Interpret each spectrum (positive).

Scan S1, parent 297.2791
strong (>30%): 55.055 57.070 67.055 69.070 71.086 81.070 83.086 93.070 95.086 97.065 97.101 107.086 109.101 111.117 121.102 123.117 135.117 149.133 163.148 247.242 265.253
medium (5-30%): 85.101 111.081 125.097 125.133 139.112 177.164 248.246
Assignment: Losses from the precursor: CH4O to 265.253. A weak lead: FA 18:1 methyl ester, C19H36O2, [M+H]+. Estimated probability 0.65. RT = 458 s

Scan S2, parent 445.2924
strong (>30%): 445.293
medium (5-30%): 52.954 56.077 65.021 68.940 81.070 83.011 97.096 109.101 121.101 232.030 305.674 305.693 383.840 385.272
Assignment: Losses from the precursor: C2H4O2 to 385.272. Best ion formula, uncertain: C25H42NaO5+. RT = 459 s

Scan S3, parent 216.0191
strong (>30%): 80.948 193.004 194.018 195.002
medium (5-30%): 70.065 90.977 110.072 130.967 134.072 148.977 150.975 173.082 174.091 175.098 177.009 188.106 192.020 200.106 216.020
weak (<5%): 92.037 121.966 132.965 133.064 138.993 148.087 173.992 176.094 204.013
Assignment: No confident formula. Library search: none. RT = 497 s

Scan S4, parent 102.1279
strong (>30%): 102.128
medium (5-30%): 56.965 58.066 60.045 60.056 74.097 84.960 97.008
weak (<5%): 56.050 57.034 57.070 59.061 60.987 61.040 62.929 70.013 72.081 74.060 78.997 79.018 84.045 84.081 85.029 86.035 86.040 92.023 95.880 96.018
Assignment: Losses from the precursor: C2H4 to 74.097, C2H7N to 57.070. Ion C6H16N+, likely [M+H]+ of C6H15N; structure open. RT = 591 s

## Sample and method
Species: Homo sapiens
MS platform: Q Exactive
Study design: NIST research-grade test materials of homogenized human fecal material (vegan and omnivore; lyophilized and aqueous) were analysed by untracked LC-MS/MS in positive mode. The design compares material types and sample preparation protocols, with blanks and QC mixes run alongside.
Extract: methanol-water (1:1)
Material: feces
Method: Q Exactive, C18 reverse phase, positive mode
Material form: aqueous
Treatment: vegan diet
Title: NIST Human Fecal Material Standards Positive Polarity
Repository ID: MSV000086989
